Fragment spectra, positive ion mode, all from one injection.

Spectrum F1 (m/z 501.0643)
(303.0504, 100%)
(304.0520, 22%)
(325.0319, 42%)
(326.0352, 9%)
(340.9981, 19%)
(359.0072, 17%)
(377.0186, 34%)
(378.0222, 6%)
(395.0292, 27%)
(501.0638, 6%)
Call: [M+Na]+ of C21H18O13; a weak lead is Quercetin-3-O-glucuronide, O=C(O)C1OC(Oc2c(-c3ccc(O)c(O)c3)oc3cc(O)cc(O)c3c2=O)C(O)C(O)C1O or something close to it. Class: Flavonoids. RT = 3.9 min.
Chance of each structure for C21H18O13 [M+Na]+: 0.30 Quercetin-3-O-glucuronide, O=C(O)C1OC(Oc2c(-c3ccc(O)c(O)c3)oc3cc(O)cc(O)c3c2=O)C(O)C(O)C1O | 0.07 Hypolaetin 8-glucuronide, O=C(O)C1OC(Oc2c(O)cc(O)c3c(=O)cc(-c4ccc(O)c(O)c4)oc23)C(O)C(O)C1O | 0.05 O=C(O)C1OC(Oc2cc3oc(-c4ccc(O)c(O)c4)cc(=O)c3c(O)c2O)C(O)C(O)C1O | 0.58 other
Peak formulas, by exact mass: m/z 303.0504 C15H11O7+ (C6H7NaO6 lost) | m/z 325.0319 C15H10NaO7+ (C6H8O6 lost) | m/z 501.0638 precursor

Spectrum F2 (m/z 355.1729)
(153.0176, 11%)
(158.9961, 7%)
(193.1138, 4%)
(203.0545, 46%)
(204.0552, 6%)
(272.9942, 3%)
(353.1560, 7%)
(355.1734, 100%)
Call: Ion formula probably C16H28NaO7+. RT = 3.8 min.
Chance of each structure for C16H28O7 [M+Na]+: 0.04 p-Menth-1-ene-4,6-diol 4-glucoside, CC1=CCC(OC2OC(CO)C(O)C(O)C2O)(C(C)C)CC1O | 0.04 CC(C)C1(OC2OC(CO)C(O)C(O)C2O)CC=C(CO)CC1 | 0.03 6Z-8-Hydroxygeraniol 8-O-glucoside, CC(=CCCC(C)=CCOC1OC(CO)C(O)C(O)C1O)CO | 0.89 other
Peak formulas, by exact mass: m/z 153.0176 C7H5O4+ | m/z 203.0545 C8H11O6+ (C8H17NaO lost) | m/z 355.1734 precursor

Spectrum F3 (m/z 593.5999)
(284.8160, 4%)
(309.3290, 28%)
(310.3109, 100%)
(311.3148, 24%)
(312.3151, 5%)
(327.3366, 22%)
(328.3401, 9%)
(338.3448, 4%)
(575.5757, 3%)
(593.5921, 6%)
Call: Ion formula probably C38H77N2O2+. This spectrum alone may not be enough to confirm it. RT = 9.7 min.
Chance of each structure for C38H76N2O2 [M+H]+: 0.39 CCCCCCCCCCCCCCCCCC(=O)NCCNC(=O)CCCCCCCCCCCCCCCCC | 0.61 other
Peak formulas, by exact mass: m/z 310.3109 C20H40NO+ | m/z 327.3366 C20H43N2O+ | m/z 593.5921 precursor

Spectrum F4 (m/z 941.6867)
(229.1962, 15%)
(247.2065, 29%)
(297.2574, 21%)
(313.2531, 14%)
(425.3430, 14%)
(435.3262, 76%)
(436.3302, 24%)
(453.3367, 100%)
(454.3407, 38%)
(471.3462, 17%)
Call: Ion formula probably C60H93O8+. RT = 8.1 min.
Peak formulas, by exact mass: m/z 229.1962 C17H25+ | m/z 247.2065 C17H27O+ | m/z 297.2574 C22H33+ | m/z 313.2531 C22H33O+ | m/z 425.3430 C29H45O2+ | m/z 435.3262 C30H43O2+ | m/z 453.3367 C30H45O3+ | m/z 471.3462 C30H47O4+

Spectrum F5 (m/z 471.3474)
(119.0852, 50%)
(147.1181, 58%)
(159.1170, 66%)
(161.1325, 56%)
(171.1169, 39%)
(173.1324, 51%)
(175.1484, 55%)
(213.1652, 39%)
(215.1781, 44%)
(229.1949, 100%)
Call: Ion C30H47O4+, likely [M+H]+ of C30H46O4; structure open. RT = 7.8 min.
Peak formulas, by exact mass: m/z 119.0852 C9H11+ | m/z 159.1170 C12H15+ | m/z 161.1325 C12H17+ | m/z 171.1169 C13H15+ | m/z 173.1324 C13H17+ | m/z 175.1484 C13H19+ | m/z 229.1949 C17H25+

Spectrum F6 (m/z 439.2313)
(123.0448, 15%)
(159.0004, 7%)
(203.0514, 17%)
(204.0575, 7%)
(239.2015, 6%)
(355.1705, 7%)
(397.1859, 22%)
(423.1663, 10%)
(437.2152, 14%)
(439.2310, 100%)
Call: Precursor loses C3H6 to 397.1859. Fragments with one fitting formula: 123.0448 C7H7O2+. Formula: undetermined. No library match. RT = 3.9 min

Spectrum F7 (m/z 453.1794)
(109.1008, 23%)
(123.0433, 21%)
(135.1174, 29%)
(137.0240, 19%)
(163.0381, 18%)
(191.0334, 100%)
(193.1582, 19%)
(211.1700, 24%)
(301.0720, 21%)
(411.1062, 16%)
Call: Ion formula probably C19H33O10S+. RT = 4.1 min.
Chance of each structure for C19H32O10S [M+H]+: 0.20 CC1=CC(=O)CC(C)(C)C1CCC(C)OC1OC(COS(=O)(=O)O)C(O)C(O)C1O | 0.80 other
Peak formulas, by exact mass: m/z 109.1008 C8H13+ | m/z 123.0433 C7H7O2+ | m/z 135.1174 C10H15+ | m/z 137.0240 C7H5O3+ | m/z 163.0381 C9H7O3+ | m/z 191.0334 C10H7O4+ | m/z 193.1582 C13H21O+ | m/z 211.1700 C13H23O2+

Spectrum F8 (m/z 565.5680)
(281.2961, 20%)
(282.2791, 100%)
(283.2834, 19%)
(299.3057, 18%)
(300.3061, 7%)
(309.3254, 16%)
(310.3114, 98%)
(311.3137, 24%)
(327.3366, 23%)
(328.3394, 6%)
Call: [M+H]+ of C36H72N2O2; probably N-[2-(hexadecanoylamino)ethyl]octadecanamide, CCCCCCCCCCCCCCCCCC(=O)NCCNC(=O)CCCCCCCCCCCCCCC or a near isomer. Class: Fatty Acyls. RT = 10.3 min.
Chance of each structure for C36H72N2O2 [M+H]+: 0.73 N-[2-(hexadecanoylamino)ethyl]octadecanamide, CCCCCCCCCCCCCCCCCC(=O)NCCNC(=O)CCCCCCCCCCCCCCC | 0.27 other
Peak formulas, by exact mass: m/z 281.2961 C18H37N2+ | m/z 282.2791 C18H36NO+ | m/z 299.3057 C18H39N2O+ | m/z 309.3254 C20H41N2+ | m/z 310.3114 C20H40NO+ | m/z 327.3366 C20H43N2O+

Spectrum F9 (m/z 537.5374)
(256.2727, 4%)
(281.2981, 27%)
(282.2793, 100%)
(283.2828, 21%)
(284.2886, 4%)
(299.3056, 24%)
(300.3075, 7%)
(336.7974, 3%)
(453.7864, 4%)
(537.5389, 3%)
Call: [M+H]+ of C34H68N2O2; a weak lead is N-[2-(hexadecanoylamino)ethyl]hexadecanamide, CCCCCCCCCCCCCCCC(=O)NCCNC(=O)CCCCCCCCCCCCCCC or something close to it. Class: Fatty Acyls. This scan alone may not settle the call. RT = 9.8 min.
Chance of each structure for C34H68N2O2 [M+H]+: 0.59 N-[2-(hexadecanoylamino)ethyl]hexadecanamide, CCCCCCCCCCCCCCCC(=O)NCCNC(=O)CCCCCCCCCCCCCCC | 0.41 other
Peak formulas, by exact mass: m/z 282.2793 C18H36NO+ | m/z 299.3056 C18H39N2O+ | m/z 537.5389 precursor

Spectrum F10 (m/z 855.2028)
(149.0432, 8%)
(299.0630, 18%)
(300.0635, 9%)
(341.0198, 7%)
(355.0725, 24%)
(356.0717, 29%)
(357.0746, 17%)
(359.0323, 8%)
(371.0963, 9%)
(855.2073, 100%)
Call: Reads as siloxane background ion. RT = 10.6 min

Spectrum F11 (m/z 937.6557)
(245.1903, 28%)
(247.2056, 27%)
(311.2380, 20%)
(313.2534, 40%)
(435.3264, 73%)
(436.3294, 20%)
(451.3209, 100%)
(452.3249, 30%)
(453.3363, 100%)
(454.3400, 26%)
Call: Ion formula probably C60H89O8+. RT = 8.0 min.
Peak formulas, by exact mass: m/z 245.1903 C17H25O+ | m/z 247.2056 C17H27O+ | m/z 311.2380 C22H31O+ | m/z 313.2534 C22H33O+ | m/z 435.3264 C30H43O2+ | m/z 451.3209 C30H43O3+ | m/z 453.3363 C30H45O3+

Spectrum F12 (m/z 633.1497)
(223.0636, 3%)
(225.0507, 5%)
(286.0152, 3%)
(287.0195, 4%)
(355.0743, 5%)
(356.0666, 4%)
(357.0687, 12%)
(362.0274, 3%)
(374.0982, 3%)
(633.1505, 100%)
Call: Formula: undetermined. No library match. RT = 9.3 min

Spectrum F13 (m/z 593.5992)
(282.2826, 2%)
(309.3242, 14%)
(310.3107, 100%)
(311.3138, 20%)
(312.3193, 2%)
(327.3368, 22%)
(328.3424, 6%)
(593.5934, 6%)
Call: [M+H]+ of C38H76N2O2; probably CCCCCCCCCCCCCCCCCC(=O)NCCNC(=O)CCCCCCCCCCCCCCCCC or a near isomer. Class: Fatty Acyls. RT = 9.8 min.
Chance of each structure for C38H76N2O2 [M+H]+: 0.75 CCCCCCCCCCCCCCCCCC(=O)NCCNC(=O)CCCCCCCCCCCCCCCCC | 0.25 other
Peak formulas, by exact mass: m/z 310.3107 C20H40NO+ | m/z 327.3368 C20H43N2O+ | m/z 593.5934 precursor

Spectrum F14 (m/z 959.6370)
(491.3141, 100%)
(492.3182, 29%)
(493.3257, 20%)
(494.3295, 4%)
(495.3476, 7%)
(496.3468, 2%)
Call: Ion formula probably C60H88NaO8+. RT = 7.9 min

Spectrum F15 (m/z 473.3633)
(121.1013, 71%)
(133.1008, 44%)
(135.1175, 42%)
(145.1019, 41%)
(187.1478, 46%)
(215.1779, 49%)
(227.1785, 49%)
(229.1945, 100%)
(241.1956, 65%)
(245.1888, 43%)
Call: Ion C30H49O4+, likely [M+H]+ of C30H48O4; structure open. RT = 7.7 min.
Peak formulas, by exact mass: m/z 121.1013 C9H13+ | m/z 133.1008 C10H13+ | m/z 135.1175 C10H15+ | m/z 145.1019 C11H13+ | m/z 187.1478 C14H19+ | m/z 227.1785 C17H23+ | m/z 229.1945 C17H25+ | m/z 241.1956 C18H25+ | m/z 245.1888 C17H25O+

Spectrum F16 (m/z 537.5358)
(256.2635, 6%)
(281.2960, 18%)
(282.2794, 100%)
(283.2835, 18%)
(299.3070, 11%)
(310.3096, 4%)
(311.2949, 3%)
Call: [M+H]+ of C34H68N2O2; a weak lead is N-[2-(hexadecanoylamino)ethyl]hexadecanamide, CCCCCCCCCCCCCCCC(=O)NCCNC(=O)CCCCCCCCCCCCCCC or something close to it. Class: Fatty Acyls. RT = 9.6 min.
Chance of each structure for C34H68N2O2 [M+H]+: 0.68 N-[2-(hexadecanoylamino)ethyl]hexadecanamide, CCCCCCCCCCCCCCCC(=O)NCCNC(=O)CCCCCCCCCCCCCCC | 0.32 other
Peak formulas, by exact mass: m/z 256.2635 C16H34NO+ | m/z 281.2960 C18H37N2+ | m/z 282.2794 C18H36NO+ | m/z 299.3070 C18H39N2O+ | m/z 310.3096 C20H40NO+

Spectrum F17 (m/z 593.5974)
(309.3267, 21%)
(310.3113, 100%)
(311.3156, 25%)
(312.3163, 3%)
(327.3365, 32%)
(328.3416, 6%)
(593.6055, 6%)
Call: [M+H]+ of C38H76N2O2; probably CCCCCCCCCCCCCCCCCC(=O)NCCNC(=O)CCCCCCCCCCCCCCCCC or a near isomer. Class: Fatty Acyls. RT = 9.9 min.
Chance of each structure for C38H76N2O2 [M+H]+: 0.75 CCCCCCCCCCCCCCCCCC(=O)NCCNC(=O)CCCCCCCCCCCCCCCCC | 0.25 other
Peak formulas, by exact mass: m/z 309.3267 C20H41N2+ | m/z 310.3113 C20H40NO+ | m/z 327.3365 C20H43N2O+

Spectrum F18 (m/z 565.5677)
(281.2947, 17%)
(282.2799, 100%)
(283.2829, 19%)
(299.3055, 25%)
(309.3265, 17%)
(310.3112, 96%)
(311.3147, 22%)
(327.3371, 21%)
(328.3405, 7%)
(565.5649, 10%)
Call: [M+H]+ of C36H72N2O2; probably N-[2-(hexadecanoylamino)ethyl]octadecanamide, CCCCCCCCCCCCCCCCCC(=O)NCCNC(=O)CCCCCCCCCCCCCCC or a near isomer. Class: Fatty Acyls. RT = 10.3 min.
Chance of each structure for C36H72N2O2 [M+H]+: 0.73 N-[2-(hexadecanoylamino)ethyl]octadecanamide, CCCCCCCCCCCCCCCCCC(=O)NCCNC(=O)CCCCCCCCCCCCCCC | 0.27 other
Peak formulas, by exact mass: m/z 281.2947 C18H37N2+ | m/z 282.2799 C18H36NO+ | m/z 299.3055 C18H39N2O+ | m/z 309.3265 C20H41N2+ | m/z 310.3112 C20H40NO+ | m/z 327.3371 C20H43N2O+ | m/z 565.5649 precursor

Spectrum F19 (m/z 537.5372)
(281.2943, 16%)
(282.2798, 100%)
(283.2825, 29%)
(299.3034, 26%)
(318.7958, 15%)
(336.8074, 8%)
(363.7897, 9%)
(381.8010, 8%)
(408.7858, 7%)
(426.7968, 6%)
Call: Ion C34H69N2O2+, likely [M+H]+ of C34H68N2O2; structure open. This scan alone may not settle the call. RT = 10.9 min.
Chance of each structure for C34H68N2O2 [M+H]+: 0.17 N-[2-(hexadecanoylamino)ethyl]hexadecanamide, CCCCCCCCCCCCCCCC(=O)NCCNC(=O)CCCCCCCCCCCCCCC | 0.03 2-hexyl-N-[2-(2-hexyldecanoylamino)ethyl]decanamide, CCCCCCCCC(CCCCCC)C(=O)NCCNC(=O)C(CCCCCC)CCCCCCCC | 0.80 other
Peak formulas, by exact mass: m/z 281.2943 C18H37N2+ | m/z 282.2798 C18H36NO+

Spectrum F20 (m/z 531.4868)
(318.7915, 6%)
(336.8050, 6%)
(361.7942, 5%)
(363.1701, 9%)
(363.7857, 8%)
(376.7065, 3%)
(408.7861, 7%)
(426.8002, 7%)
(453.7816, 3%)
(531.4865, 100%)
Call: Composition C32H64N2NaO2+; not identified further. This ion alone may not settle the call. RT = 10.9 min

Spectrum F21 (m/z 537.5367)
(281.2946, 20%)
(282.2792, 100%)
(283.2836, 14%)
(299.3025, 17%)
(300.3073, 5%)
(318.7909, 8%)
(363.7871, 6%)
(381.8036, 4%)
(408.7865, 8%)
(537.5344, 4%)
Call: [M+H]+ of C34H68N2O2; a weak lead is N-[2-(hexadecanoylamino)ethyl]hexadecanamide, CCCCCCCCCCCCCCCC(=O)NCCNC(=O)CCCCCCCCCCCCCCC or something close to it. This scan alone may not settle the call. RT = 10.4 min.
Chance of each structure for C34H68N2O2 [M+H]+: 0.56 N-[2-(hexadecanoylamino)ethyl]hexadecanamide, CCCCCCCCCCCCCCCC(=O)NCCNC(=O)CCCCCCCCCCCCCCC | 0.44 other
Peak formulas, by exact mass: m/z 281.2946 C18H37N2+ | m/z 282.2792 C18H36NO+ | m/z 537.5344 precursor

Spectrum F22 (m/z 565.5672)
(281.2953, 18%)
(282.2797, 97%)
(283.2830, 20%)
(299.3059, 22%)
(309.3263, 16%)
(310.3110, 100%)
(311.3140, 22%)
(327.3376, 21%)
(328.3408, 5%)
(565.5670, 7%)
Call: [M+H]+ of C36H72N2O2; probably N-[2-(hexadecanoylamino)ethyl]octadecanamide, CCCCCCCCCCCCCCCCCC(=O)NCCNC(=O)CCCCCCCCCCCCCCC or a near isomer. RT = 10.4 min.
Chance of each structure for C36H72N2O2 [M+H]+: 0.73 N-[2-(hexadecanoylamino)ethyl]octadecanamide, CCCCCCCCCCCCCCCCCC(=O)NCCNC(=O)CCCCCCCCCCCCCCC | 0.27 other
Peak formulas, by exact mass: m/z 281.2953 C18H37N2+ | m/z 282.2797 C18H36NO+ | m/z 299.3059 C18H39N2O+ | m/z 309.3263 C20H41N2+ | m/z 310.3110 C20H40NO+ | m/z 327.3376 C20H43N2O+ | m/z 565.5670 precursor

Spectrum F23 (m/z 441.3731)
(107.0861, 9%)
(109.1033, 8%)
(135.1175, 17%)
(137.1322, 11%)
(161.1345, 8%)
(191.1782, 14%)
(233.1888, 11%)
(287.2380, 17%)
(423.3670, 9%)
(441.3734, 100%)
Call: Ion formula probably C30H49O2+. This spectrum alone may not be enough to confirm it. RT = 9.1 min.
Peak formulas, by exact mass: m/z 107.0861 C8H11+ | m/z 135.1175 C10H15+ | m/z 137.1322 C10H17+ | m/z 233.1888 C16H25O+ | m/z 287.2380 C20H31O+ (C10H18O lost) | m/z 441.3734 precursor

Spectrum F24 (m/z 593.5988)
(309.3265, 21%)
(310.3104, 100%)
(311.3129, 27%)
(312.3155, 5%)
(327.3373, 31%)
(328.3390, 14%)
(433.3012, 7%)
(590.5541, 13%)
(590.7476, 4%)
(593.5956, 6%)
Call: [M+H]+ of C38H76N2O2; probably CCCCCCCCCCCCCCCCCC(=O)NCCNC(=O)CCCCCCCCCCCCCCCCC or a near isomer. Class: Fatty Acyls. RT = 10.4 min.
Chance of each structure for C38H76N2O2 [M+H]+: 0.74 CCCCCCCCCCCCCCCCCC(=O)NCCNC(=O)CCCCCCCCCCCCCCCCC | 0.26 other
Peak formulas, by exact mass: m/z 309.3265 C20H41N2+ | m/z 310.3104 C20H40NO+ | m/z 327.3373 C20H43N2O+ | m/z 593.5956 precursor

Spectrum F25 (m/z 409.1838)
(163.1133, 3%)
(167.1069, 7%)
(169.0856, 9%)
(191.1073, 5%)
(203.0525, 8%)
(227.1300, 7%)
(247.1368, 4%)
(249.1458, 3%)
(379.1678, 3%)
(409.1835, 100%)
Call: Ion formula probably C19H30NaO8+. RT = 4.0 min.
Peak formulas, by exact mass: m/z 167.1069 C10H15O2+ | m/z 169.0856 C9H13O3+ | m/z 191.1073 C12H15O2+ | m/z 203.0525 C6H12NaO6+ | m/z 249.1458 C13H22NaO3+ (C6H8O5 lost) | m/z 409.1835 precursor

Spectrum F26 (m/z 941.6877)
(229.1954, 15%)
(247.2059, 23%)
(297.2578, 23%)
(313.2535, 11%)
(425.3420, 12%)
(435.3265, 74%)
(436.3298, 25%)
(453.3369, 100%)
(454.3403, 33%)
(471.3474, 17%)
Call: Ion formula probably C60H93O8+. RT = 8.2 min.
Peak formulas, by exact mass: m/z 229.1954 C17H25+ | m/z 247.2059 C17H27O+ | m/z 297.2578 C22H33+ | m/z 313.2535 C22H33O+ | m/z 425.3420 C29H45O2+ | m/z 435.3265 C30H43O2+ | m/z 453.3369 C30H45O3+ | m/z 471.3474 C30H47O4+

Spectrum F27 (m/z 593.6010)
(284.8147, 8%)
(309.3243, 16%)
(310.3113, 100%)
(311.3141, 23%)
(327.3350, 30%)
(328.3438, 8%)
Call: Candidate ion formulas, none certain: C38H77N2O2+ 0.21. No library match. RT = 9.6 min

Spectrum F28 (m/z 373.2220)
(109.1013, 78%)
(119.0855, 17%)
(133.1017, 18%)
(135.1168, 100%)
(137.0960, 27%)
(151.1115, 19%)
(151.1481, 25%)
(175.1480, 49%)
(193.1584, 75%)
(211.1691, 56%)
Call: Ion C19H33O7+, likely [M+H]+ of C19H32O7; structure open. Class: Fatty Acyls. RT = 4.2 min.
Chance of each structure for C19H32O7 [M+H]+: 0.12 CC1=CC(=O)CC(C)(C)C1CCC(C)OC1OC(CO)C(O)C(O)C1O | 0.88 other
Peak formulas, by exact mass: m/z 109.1013 C8H13+ | m/z 119.0855 C9H11+ | m/z 133.1017 C10H13+ | m/z 135.1168 C10H15+ | m/z 137.0960 C9H13O+ | m/z 151.1115 C10H15O+ | m/z 151.1481 C11H19+ | m/z 175.1480 C13H19+ (C6H14O7 lost) | m/z 193.1584 C13H21O+ (C6H12O6 lost) | m/z 211.1691 C13H23O2+ (C6H10O5 lost)

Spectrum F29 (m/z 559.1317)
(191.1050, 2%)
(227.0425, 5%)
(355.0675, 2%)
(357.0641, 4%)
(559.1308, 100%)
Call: Reads as siloxane background ion. This scan alone may not settle the call. RT = 8.7 min

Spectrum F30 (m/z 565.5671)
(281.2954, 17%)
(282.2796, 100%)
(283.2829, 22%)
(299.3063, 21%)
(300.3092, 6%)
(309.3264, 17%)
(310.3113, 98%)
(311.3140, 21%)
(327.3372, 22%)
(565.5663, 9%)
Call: [M+H]+ of C36H72N2O2; probably N-[2-(hexadecanoylamino)ethyl]octadecanamide, CCCCCCCCCCCCCCCCCC(=O)NCCNC(=O)CCCCCCCCCCCCCCC or a near isomer. Class: Fatty Acyls. RT = 10.4 min.
Chance of each structure for C36H72N2O2 [M+H]+: 0.73 N-[2-(hexadecanoylamino)ethyl]octadecanamide, CCCCCCCCCCCCCCCCCC(=O)NCCNC(=O)CCCCCCCCCCCCCCC | 0.27 other
Peak formulas, by exact mass: m/z 281.2954 C18H37N2+ | m/z 282.2796 C18H36NO+ | m/z 299.3063 C18H39N2O+ | m/z 309.3264 C20H41N2+ | m/z 310.3113 C20H40NO+ | m/z 327.3372 C20H43N2O+ | m/z 565.5663 precursor

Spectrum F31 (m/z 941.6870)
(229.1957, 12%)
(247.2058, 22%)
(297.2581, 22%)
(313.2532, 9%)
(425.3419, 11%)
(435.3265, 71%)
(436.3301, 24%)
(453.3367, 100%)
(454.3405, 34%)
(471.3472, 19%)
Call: Ion formula probably C60H93O8+. RT = 8.1 min.
Peak formulas, by exact mass: m/z 229.1957 C17H25+ | m/z 247.2058 C17H27O+ | m/z 297.2581 C22H33+ | m/z 313.2532 C22H33O+ | m/z 425.3419 C29H45O2+ | m/z 435.3265 C30H43O2+ | m/z 453.3367 C30H45O3+ | m/z 471.3472 C30H47O4+

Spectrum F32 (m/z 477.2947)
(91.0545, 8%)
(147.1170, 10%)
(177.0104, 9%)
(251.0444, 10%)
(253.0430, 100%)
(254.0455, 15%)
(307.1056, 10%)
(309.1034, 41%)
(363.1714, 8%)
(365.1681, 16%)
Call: Fragments with one fitting formula: 147.1170 C11H15+, 91.0545 C7H7+. Formula: undetermined. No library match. RT = 10.0 min

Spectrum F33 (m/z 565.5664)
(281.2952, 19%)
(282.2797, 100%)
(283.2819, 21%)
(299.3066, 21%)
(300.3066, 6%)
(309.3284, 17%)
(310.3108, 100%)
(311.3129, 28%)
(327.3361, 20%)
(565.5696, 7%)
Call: [M+H]+ of C36H72N2O2; probably N-[2-(hexadecanoylamino)ethyl]octadecanamide, CCCCCCCCCCCCCCCCCC(=O)NCCNC(=O)CCCCCCCCCCCCCCC or a near isomer. Class: Fatty Acyls. RT = 10.3 min.
Chance of each structure for C36H72N2O2 [M+H]+: 0.73 N-[2-(hexadecanoylamino)ethyl]octadecanamide, CCCCCCCCCCCCCCCCCC(=O)NCCNC(=O)CCCCCCCCCCCCCCC | 0.27 other
Peak formulas, by exact mass: m/z 281.2952 C18H37N2+ | m/z 282.2797 C18H36NO+ | m/z 299.3066 C18H39N2O+ | m/z 310.3108 C20H40NO+ | m/z 327.3361 C20H43N2O+ | m/z 565.5696 precursor

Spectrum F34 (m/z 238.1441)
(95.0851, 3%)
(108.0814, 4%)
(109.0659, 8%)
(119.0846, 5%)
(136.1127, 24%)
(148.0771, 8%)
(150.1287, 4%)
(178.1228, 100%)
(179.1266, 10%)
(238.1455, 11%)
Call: Ion C13H20NO3+, likely [M+H]+ of C13H19NO3; structure open. RT = 5.4 min.
Peak formulas, by exact mass: m/z 108.0814 C7H10N+ (C6H10O3 lost) | m/z 119.0846 C9H11+ (C4H9NO3 lost) | m/z 136.1127 C9H14N+ (C4H6O3 lost) | m/z 178.1228 C11H16NO+ (C2H4O2 lost) | m/z 238.1455 precursor

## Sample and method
Study organism: Acinonyx jubatus
Mass spectrometer: maXis
Run details: method: C18 positive ESI maXis
Data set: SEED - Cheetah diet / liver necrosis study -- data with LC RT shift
